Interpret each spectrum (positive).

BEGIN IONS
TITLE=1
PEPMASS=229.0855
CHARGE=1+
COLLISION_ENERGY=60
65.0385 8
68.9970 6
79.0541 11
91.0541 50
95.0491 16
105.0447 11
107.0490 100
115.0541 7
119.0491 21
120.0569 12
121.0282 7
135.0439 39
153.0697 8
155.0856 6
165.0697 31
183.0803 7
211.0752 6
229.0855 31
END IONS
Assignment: [M+H]+ of C14H12O3, probably O=C1C=C(C=Cc2ccc(O)cc2)C=C(O)C1. (p = 0.72). Eluted at 6.4 min.
Possible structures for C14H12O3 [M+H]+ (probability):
- O=C1C=C(C=Cc2ccc(O)cc2)C=C(O)C1 (72%)
- none of these (28%)
Peak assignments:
- m/z 229.0855 C14H13O3+ precursor
- m/z 211.0752 C14H11O2+ (loss of H2O)
- m/z 183.0803 C13H11O+ (loss of CH2O2)
- m/z 165.0697 C13H9+ (loss of CH2O2 + H2O)
- m/z 155.0856 C12H11+ (loss of C2H2O3)
- m/z 153.0697 C12H9+ (loss of C2H4O3)
- m/z 135.0439 C8H7O2+ (piece *C=CC1=CC(=O)CC(O)=C1)
- m/z 121.0282 C7H5O2+
- m/z 120.0569 C8H8O+•
- m/z 119.0491 C8H7O+ (piece *C=Cc1ccc(O)cc1)
- m/z 115.0541 C9H7+
- m/z 107.0490 C7H7O+
- m/z 95.0491 C6H7O+ (piece *c1ccc(O)cc1)
- m/z 91.0541 C7H7+ benzyl/tropylium
- m/z 79.0541 C6H7+
- m/z 68.9970 C3HO2+
- m/z 65.0385 C5H5+

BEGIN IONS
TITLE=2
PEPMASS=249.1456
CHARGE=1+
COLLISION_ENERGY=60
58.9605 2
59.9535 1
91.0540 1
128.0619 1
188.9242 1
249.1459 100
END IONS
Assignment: Composition C13H22NaO3+; not identified further. This ion alone may not settle the call. Eluted at 6.4 min.

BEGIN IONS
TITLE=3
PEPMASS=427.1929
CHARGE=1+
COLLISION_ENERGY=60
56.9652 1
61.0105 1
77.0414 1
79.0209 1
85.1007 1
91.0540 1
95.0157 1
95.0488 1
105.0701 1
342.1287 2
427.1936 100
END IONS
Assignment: Best ion formula, uncertain: C19H32NaO9+. This ion alone may not settle the call. (p = 0.51). Eluted at 6.4 min.
Peak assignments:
- m/z 427.1936 C19H32NaO9+ precursor
- m/z 105.0701 C8H9+
- m/z 95.0488 C6H7O+
- m/z 91.0540 C7H7+
- m/z 85.1007 C6H13+

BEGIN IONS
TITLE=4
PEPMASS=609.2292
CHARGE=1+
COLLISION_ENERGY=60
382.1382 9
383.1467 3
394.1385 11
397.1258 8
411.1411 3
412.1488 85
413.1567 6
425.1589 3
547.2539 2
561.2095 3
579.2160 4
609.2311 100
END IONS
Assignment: Tentatively COc1cc(C(O)C(CO)Oc2c(OC)cc(C3Oc4c(OC)cc(CCCO)cc4C3CO)cc2OC)ccc1O (C31H38O11, [M+Na]+). Likely class: 2-arylbenzofuran flavonoids. (p = 0.57). Eluted at 6.4 min.
Possible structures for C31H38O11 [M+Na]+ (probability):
- COc1cc(C(O)C(CO)Oc2c(OC)cc(C3Oc4c(OC)cc(CCCO)cc4C3CO)cc2OC)ccc1O (57%)
- COc1cc(CC2COC(c3cc(OC)c(OC(CO)C(O)c4ccc(O)c(OC)c4)c(OC)c3)C2CO)ccc1O (9%)
- COc1ccc(C(O)C(CO)Oc2c(OC)cc(C3Oc4c(OC)cc(CCCO)cc4C3CO)cc2OC)cc1O (6%)
- COc1cc(C(O)C(CO)Oc2c(OC)cc(C3OC(CO)c4cc(CCCO)cc(OC)c43)cc2OC)ccc1O (5%)
- none of these (23%)
Peak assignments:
- m/z 609.2311 C31H38NaO11+ precursor
- m/z 413.1567 C21H26NaO7+
- m/z 412.1488 C21H25NaO7+•
- m/z 397.1258 C20H22NaO7+
- m/z 394.1385 C21H23NaO6+•
- m/z 382.1382 C20H23NaO6+•

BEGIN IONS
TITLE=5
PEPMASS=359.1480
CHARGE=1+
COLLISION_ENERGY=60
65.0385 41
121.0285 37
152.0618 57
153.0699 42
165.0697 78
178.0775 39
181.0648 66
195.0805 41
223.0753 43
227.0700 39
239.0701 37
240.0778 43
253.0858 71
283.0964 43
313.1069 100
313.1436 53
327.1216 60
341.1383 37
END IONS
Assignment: [M+H]+ of C20H22O6; a weak lead is COc1cc(-c2cc3cc(CCCO)cc(OC)c3o2)cc(OC)c1O or something close to it. (p = 0.52). Eluted at 6.5 min.
Possible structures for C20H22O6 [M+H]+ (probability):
- COc1cc(-c2cc3cc(CCCO)cc(OC)c3o2)cc(OC)c1O (41%)
- none of these (59%)
Peak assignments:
- m/z 341.1383 C20H21O5+ (loss of H2O)
- m/z 327.1216 C19H19O5+ (loss of CH4O)
- m/z 313.1436 C19H21O4+ (loss of CH2O2)
- m/z 313.1069 C18H17O5+ (loss of C2H6O)
- m/z 283.0964 C17H15O4+ (loss of C3H8O2)
- m/z 253.0858 C16H13O3+
- m/z 240.0778 C15H12O3+•
- m/z 239.0701 C15H11O3+
- m/z 227.0700 C14H11O3+
- m/z 223.0753 C15H11O2+
- m/z 195.0805 C14H11O+
- m/z 181.0648 C13H9O+
- m/z 178.0775 C14H10+•
- m/z 165.0697 C13H9+
- m/z 153.0699 C12H9+
- m/z 152.0618 C12H8+•
- m/z 121.0285 C7H5O2+
- m/z 65.0385 C5H5+

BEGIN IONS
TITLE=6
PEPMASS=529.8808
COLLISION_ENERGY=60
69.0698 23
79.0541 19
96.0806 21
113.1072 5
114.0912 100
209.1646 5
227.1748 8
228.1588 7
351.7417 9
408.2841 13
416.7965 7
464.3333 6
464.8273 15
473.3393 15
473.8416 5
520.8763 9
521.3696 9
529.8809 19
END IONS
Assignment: Fragments with one fitting formula: 114.0912 C6H12NO+, 96.0806 C6H10N+, 79.0541 C6H7+, 69.0698 C5H9+. Eluted at 6.5 min.

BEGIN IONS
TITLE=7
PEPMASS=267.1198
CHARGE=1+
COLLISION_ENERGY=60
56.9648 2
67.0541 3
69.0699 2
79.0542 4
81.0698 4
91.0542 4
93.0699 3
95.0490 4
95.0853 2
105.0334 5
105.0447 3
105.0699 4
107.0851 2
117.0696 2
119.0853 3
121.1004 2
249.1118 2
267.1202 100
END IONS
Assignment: Best ion formula, uncertain: C12H20NaO5+. The call may need more than this one scan. (p = 0.54). Eluted at 6.5 min.
Peak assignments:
- m/z 267.1202 C12H20NaO5+ precursor
- m/z 121.1004 C9H13+
- m/z 119.0853 C9H11+
- m/z 117.0696 C9H9+
- m/z 107.0851 C8H11+
- m/z 105.0699 C8H9+
- m/z 105.0334 C7H5O+
- m/z 95.0853 C7H11+
- m/z 95.0490 C6H7O+
- m/z 93.0699 C7H9+
- m/z 91.0542 C7H7+
- m/z 81.0698 C6H9+
- m/z 79.0542 C6H7+
- m/z 69.0699 C5H9+
- m/z 67.0541 C5H7+

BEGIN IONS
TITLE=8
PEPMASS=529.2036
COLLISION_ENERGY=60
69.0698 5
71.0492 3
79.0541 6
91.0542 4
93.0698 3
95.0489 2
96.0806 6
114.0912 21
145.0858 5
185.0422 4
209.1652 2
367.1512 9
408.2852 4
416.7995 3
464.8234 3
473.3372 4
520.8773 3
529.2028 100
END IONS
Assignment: Ion C26H34NaO10+, likely [M+Na]+ of C26H34O10; structure open. Eluted at 6.5 min.

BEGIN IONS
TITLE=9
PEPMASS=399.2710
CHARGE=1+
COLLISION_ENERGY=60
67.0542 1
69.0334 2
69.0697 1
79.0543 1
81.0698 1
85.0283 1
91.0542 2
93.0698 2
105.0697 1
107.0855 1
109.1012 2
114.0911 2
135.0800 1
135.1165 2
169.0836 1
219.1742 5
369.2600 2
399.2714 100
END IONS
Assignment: Best ion formula, uncertain: C20H40NaO6+. This scan alone may not settle the call. (p = 0.90). Eluted at 6.5 min.
Peak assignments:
- m/z 399.2714 C20H40NaO6+ precursor
- m/z 369.2600 C19H38NaO5+ (loss of CH2O)
- m/z 219.1742 C15H23O+
- m/z 169.0836 C7H14NaO3+
- m/z 135.1165 C10H15+
- m/z 135.0800 C9H11O+
- m/z 109.1012 C8H13+
- m/z 107.0855 C8H11+
- m/z 105.0697 C8H9+
- m/z 93.0698 C7H9+
- m/z 91.0542 C7H7+
- m/z 85.0283 C4H5O2+
- m/z 81.0698 C6H9+
- m/z 79.0543 C6H7+
- m/z 69.0697 C5H9+
- m/z 69.0334 C4H5O+
- m/z 67.0542 C5H7+

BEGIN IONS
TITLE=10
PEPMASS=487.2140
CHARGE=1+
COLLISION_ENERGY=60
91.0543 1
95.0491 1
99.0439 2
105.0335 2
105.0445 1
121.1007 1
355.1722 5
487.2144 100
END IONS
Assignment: Ion C21H36NaO11+, likely [M+Na]+ of C21H36O11; structure open. (p = 0.83). Eluted at 6.5 min.
Peak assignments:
- m/z 487.2144 C21H36NaO11+ precursor
- m/z 355.1722 C16H28NaO7+
- m/z 121.1007 C9H13+
- m/z 105.0335 C7H5O+
- m/z 99.0439 C5H7O2+
- m/z 95.0491 C6H7O+
- m/z 91.0543 C7H7+

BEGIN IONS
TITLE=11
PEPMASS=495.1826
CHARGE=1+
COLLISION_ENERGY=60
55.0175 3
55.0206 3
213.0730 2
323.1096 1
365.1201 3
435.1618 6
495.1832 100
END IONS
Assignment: Ion C22H32NaO11+, likely [M+Na]+ of C22H32O11; structure open. (p = 0.88). Eluted at 6.5 min.
Peak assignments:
- m/z 495.1832 C22H32NaO11+ precursor
- m/z 435.1618 C20H28NaO9+ (loss of C2H4O2)
- m/z 365.1201 C16H22NaO8+
- m/z 323.1096 C14H20NaO7+
- m/z 213.0730 C8H14NaO5+
- m/z 55.0175 C3H3O+

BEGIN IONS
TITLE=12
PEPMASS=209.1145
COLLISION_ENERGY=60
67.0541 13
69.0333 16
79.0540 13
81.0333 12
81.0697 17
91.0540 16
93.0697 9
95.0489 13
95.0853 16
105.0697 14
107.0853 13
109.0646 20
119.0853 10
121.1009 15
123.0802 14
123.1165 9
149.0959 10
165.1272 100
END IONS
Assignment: Best ion formula, uncertain: C10H18NaO3+. The call may need more than this one scan. (p = 0.77) The spectrum may be mixed. Eluted at 6.6 min.
Possible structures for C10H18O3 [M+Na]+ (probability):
- Epomediol, CC1(C)OC2(C)C(O)CC1CC2O (11%)
- none of these (89%)
Peak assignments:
- m/z 149.0959 C10H13O+ (loss of H5NaO2)
- m/z 123.1165 C9H15+ (loss of CH3NaO3)
- m/z 123.0802 C8H11O+ (loss of C2H7NaO2)
- m/z 121.1009 C9H13+ (loss of CH5NaO3)
- m/z 119.0853 C9H11+ (loss of CH7NaO3)
- m/z 109.0646 C7H9O+
- m/z 107.0853 C8H11+
- m/z 105.0697 C8H9+
- m/z 95.0853 C7H11+
- m/z 95.0489 C6H7O+
- m/z 93.0697 C7H9+
- m/z 91.0540 C7H7+
- m/z 81.0697 C6H9+
- m/z 81.0333 C5H5O+
- m/z 79.0540 C6H7+
- m/z 69.0333 C4H5O+
- m/z 67.0541 C5H7+

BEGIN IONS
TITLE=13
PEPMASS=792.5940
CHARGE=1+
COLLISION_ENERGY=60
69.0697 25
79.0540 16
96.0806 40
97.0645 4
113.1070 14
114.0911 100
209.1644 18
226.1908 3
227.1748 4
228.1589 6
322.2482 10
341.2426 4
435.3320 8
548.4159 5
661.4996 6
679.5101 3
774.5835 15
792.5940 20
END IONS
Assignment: Best ion formula, uncertain: C42H78N7O7+. (p = 0.54). Eluted at 6.6 min.
Possible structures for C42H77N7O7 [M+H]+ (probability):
- O=C1CCCCCNC(=O)CCCCCNC(=O)CCCCCNC(=O)CCCCCNC(=O)CCCCCNC(=O)CCCCCNC(=O)CCCCCN1 (38%)
- none of these (62%)
Peak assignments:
- m/z 792.5940 C42H78N7O7+ precursor
- m/z 774.5835 C42H76N7O6+ (loss of H2O)
- m/z 661.4996 C36H65N6O5+
- m/z 548.4159 C30H54N5O4+
- m/z 322.2482 C18H32N3O2+
- m/z 228.1589 C12H22NO3+
- m/z 209.1644 C12H21N2O+
- m/z 114.0911 C6H12NO+
- m/z 113.1070 C6H13N2+
- m/z 96.0806 C6H10N+
- m/z 79.0540 C6H7+
- m/z 69.0697 C5H9+

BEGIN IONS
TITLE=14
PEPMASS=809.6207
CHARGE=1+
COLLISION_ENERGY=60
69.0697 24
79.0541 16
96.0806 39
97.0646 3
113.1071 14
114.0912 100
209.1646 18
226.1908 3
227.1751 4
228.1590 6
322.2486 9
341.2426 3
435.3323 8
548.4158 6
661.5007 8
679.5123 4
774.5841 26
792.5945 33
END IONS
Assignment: Best ion formula, uncertain: C42H81N8O7+. (p = 0.52). Eluted at 6.6 min.
Possible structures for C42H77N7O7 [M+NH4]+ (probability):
- O=C1CCCCCNC(=O)CCCCCNC(=O)CCCCCNC(=O)CCCCCNC(=O)CCCCCNC(=O)CCCCCNC(=O)CCCCCN1 (23%)
- none of these (77%)
Peak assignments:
- m/z 792.5945 C42H78N7O7+ (loss of NH3)
- m/z 774.5841 C42H76N7O6+ (loss of H2O + NH3)
- m/z 661.5007 C36H65N6O5+
- m/z 548.4158 C30H54N5O4+
- m/z 322.2486 C18H32N3O2+
- m/z 228.1590 C12H22NO3+
- m/z 227.1751 C12H23N2O2+
- m/z 209.1646 C12H21N2O+
- m/z 114.0912 C6H12NO+
- m/z 113.1071 C6H13N2+
- m/z 96.0806 C6H10N+
- m/z 79.0541 C6H7+
- m/z 69.0697 C5H9+

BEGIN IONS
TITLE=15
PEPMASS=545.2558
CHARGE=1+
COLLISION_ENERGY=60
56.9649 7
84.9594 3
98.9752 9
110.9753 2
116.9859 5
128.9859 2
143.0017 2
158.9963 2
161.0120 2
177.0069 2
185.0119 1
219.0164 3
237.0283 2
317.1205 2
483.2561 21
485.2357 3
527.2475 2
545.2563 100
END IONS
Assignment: Best ion formula, uncertain: C24H42NaO12+. This scan alone may not settle the call. Eluted at 6.6 min.

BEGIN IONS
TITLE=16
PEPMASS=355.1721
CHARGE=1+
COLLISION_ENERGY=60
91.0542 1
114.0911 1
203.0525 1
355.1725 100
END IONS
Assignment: Best ion formula, uncertain: C16H28NaO7+. This scan alone may not settle the call. (p = 0.80). Eluted at 6.6 min.
Possible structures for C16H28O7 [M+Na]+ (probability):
- CC1(C)C2CC(OC3OC(CO)C(O)C(O)C3O)C1(C)CC2O (7%)
- CC(C)C1(OC2OC(CO)C(O)C(O)C2O)CC=C(CO)CC1 (4%)
- CC1(C)C2CC(O)C1(C)CC2OC1OC(CO)C(O)C(O)C1O (3%)
- none of these (86%)
Peak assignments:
- m/z 355.1725 C16H28NaO7+ precursor
- m/z 203.0525 C6H12NaO6+
- m/z 91.0542 C7H7+

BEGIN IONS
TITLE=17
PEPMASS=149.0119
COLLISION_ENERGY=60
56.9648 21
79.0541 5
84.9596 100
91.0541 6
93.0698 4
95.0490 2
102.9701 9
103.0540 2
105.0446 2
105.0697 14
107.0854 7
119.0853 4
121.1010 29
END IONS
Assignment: Probably not a sample metabolite as such: calcium adduct ion, CaC3H9O4+. (p = 0.96). Eluted at 6.7 min.

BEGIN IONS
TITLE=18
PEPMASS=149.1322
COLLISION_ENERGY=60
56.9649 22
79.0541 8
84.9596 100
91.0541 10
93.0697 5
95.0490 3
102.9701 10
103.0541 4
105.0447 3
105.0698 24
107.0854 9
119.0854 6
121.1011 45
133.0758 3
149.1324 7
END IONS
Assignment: Best ion formula, uncertain: C11H17+. Much of the strong signal is not assigned to this ion. The spectrum may be mixed. Eluted at 6.7 min.

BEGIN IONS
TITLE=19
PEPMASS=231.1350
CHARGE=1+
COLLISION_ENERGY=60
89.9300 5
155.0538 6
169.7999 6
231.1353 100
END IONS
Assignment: Best ion formula, uncertain: C13H20NaO2+. This ion alone may not settle the call. Eluted at 6.7 min.

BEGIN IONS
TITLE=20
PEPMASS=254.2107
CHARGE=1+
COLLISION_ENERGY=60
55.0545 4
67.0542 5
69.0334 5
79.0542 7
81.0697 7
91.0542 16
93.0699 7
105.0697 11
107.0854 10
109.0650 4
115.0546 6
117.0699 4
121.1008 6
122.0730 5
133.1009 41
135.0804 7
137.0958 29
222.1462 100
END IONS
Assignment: Best ion formula, uncertain: C15H28NO2+. Eluted at 6.7 min.

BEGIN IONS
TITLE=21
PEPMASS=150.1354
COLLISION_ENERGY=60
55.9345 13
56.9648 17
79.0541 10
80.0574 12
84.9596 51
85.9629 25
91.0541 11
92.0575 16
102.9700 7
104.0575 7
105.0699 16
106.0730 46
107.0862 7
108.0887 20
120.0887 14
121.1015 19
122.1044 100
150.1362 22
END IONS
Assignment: Best ion formula, uncertain: C11H17+. The selected precursor is its M+1 isotope peak. Eluted at 6.7 min.

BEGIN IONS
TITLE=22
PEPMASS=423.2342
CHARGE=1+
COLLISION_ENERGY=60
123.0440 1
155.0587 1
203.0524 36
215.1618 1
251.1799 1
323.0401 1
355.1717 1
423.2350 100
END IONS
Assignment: Ion C21H36NaO7+, likely [M+Na]+ of C21H36O7; structure open. This scan alone may not settle the call. (p = 0.87). Eluted at 6.7 min.
Peak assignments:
- m/z 423.2350 C21H36NaO7+ precursor
- m/z 203.0524 C6H12NaO6+

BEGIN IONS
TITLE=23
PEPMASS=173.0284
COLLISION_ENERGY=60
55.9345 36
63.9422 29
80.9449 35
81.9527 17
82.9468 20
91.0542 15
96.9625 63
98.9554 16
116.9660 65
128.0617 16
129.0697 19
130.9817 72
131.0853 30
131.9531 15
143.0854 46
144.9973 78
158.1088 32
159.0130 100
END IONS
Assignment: Likely inorganic or metal-containing ion. This scan alone may not settle the call. (p = 0.78) The spectrum may be mixed. Eluted at 6.7 min.

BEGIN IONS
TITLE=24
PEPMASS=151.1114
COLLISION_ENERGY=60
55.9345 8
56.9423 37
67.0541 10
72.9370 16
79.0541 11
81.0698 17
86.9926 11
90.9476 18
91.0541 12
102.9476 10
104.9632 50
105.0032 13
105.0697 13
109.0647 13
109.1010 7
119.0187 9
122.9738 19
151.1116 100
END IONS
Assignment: Best ion formula, uncertain: C10H15O+. Eluted at 6.7 min.

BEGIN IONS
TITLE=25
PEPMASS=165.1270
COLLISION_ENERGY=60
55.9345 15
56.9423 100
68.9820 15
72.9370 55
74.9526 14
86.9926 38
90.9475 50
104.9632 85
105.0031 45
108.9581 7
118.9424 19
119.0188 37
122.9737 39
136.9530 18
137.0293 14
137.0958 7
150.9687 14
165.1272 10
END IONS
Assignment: Composition C11H17O+; not identified further. This ion alone may not settle the call. Much of the strong signal is not assigned to this ion. The spectrum may be mixed. Eluted at 6.8 min.

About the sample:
MS platform: Thermo Q Exactive Orbitrap
Run type: pooled QC
Method: positive mode
Run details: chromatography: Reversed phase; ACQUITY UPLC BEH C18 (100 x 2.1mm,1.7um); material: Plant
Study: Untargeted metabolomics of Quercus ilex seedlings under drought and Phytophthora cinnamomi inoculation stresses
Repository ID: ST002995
